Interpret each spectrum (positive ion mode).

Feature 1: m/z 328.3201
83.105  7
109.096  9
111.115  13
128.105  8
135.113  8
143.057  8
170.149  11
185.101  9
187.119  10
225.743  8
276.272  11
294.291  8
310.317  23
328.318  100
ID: The ion is C20H42NO2+. A better scan would help confirm this. Retention time: 7.9 min.

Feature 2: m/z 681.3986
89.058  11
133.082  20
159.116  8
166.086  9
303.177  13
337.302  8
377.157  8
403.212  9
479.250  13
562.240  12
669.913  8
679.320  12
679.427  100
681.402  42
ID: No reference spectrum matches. Formula: undetermined. By mass alone: 159.116 C12H15+. Retention time: 4.9 min.

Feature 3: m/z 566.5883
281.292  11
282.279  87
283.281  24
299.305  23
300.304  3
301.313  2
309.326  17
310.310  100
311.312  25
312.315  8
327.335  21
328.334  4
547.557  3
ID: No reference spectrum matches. Candidate ion formulas, none certain: C37H76NO2+, score 0.21. Retention time: 9.3 min.

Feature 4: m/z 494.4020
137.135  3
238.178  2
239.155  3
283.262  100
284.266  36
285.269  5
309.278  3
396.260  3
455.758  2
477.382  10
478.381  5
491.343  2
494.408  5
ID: The ion is C26H56NO7+. Some main peaks are unassigned, so the spectrum may be mixed. Retention time: 7.6 min.

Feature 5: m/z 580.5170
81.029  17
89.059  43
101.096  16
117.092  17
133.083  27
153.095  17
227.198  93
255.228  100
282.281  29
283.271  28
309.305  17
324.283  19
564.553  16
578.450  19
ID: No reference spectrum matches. Formula: undetermined. By mass alone: 117.092 C6H13O2+, 101.096 C6H13O+, 89.059 C4H9O2+. Retention time: 9.0 min.

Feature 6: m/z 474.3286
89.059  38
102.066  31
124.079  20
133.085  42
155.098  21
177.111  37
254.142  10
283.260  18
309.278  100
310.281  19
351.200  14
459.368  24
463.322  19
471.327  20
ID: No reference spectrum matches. Formula: undetermined. By mass alone: 89.059 C4H9O2+. Retention time: 7.7 min.

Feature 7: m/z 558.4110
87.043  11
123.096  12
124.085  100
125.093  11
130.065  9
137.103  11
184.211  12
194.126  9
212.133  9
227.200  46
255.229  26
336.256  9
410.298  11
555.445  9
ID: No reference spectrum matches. Formula: undetermined. By mass alone: 130.065 C9H8N+, 87.043 C4H7O2+. Retention time: 9.0 min.

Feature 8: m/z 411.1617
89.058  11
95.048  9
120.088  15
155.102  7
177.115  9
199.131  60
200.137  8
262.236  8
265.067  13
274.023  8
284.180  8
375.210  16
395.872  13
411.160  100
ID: Ion formula probably C18H28NaO9+. This spectrum alone may not be enough to confirm it. Retention time: 4.1 min.

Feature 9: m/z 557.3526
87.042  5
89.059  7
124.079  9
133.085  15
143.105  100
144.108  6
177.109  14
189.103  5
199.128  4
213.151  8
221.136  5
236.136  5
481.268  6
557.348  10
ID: C26H53O12+; most likely C26H52O12 as [M+H]+. No structure assigned. Some main peaks are unassigned, so the spectrum may be mixed. Retention time: 4.5 min.

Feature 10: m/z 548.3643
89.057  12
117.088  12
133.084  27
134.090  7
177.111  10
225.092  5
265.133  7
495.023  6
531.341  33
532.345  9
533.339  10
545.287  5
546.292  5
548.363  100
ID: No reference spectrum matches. Formula: undetermined. Retention time: 3.5 min.

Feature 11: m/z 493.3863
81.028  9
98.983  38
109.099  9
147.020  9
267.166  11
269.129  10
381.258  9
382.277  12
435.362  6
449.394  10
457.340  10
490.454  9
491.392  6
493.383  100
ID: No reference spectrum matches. Formula: undetermined. Mass differences fit CO2 to 449.394. Retention time: 9.5 min.

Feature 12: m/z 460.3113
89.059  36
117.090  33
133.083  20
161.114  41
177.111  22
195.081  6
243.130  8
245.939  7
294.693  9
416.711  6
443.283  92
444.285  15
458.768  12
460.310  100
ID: Ion formula probably C20H46NO10+. Retention time: 3.3 min.
Structure candidates for C20H42O10 [M+NH4]+, most likely first: PEG-10EO, CCOCCOCCOCCOCCOCCOCCOCCOCCOCCO, p=0.44; something else, p=0.56
Fragment ions: 89.059 C4H9O2+; 117.090 C6H13O2+; 195.081 C14H11O+; 443.283 C20H43O10+ loss of NH3; 460.310 precursor

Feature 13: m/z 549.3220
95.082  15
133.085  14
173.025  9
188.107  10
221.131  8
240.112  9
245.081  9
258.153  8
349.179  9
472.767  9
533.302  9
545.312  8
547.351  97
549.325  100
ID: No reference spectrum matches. Formula: undetermined. Retention time: 4.8 min.

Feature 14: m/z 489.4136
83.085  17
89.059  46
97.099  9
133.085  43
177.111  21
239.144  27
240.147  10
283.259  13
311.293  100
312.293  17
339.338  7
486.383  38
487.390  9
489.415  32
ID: Ion formula probably C28H57O6+. Retention time: 8.0 min.
Structure candidates, most likely first: CCCCCCCCCCCCCCCCOCCOCCOCCOCCOCCOCCO as [M+H-H2O]+, p=0.20; CCCCCCCCC=CCCCCCCCCOCCOCCOCCOCCOCCO as [M+H]+, p=0.15; something else, p=0.65
Fragment ions: 83.085 C6H11+; 311.293 C20H39O2+ loss of C8H18O4; 489.415 precursor

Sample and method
Organism: Homo sapiens
Mass spectrometer: maXis impact HD
This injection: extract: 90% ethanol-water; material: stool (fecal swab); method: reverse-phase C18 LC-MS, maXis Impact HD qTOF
Title: American Gut Phase 1 - Metabolomics
Accession: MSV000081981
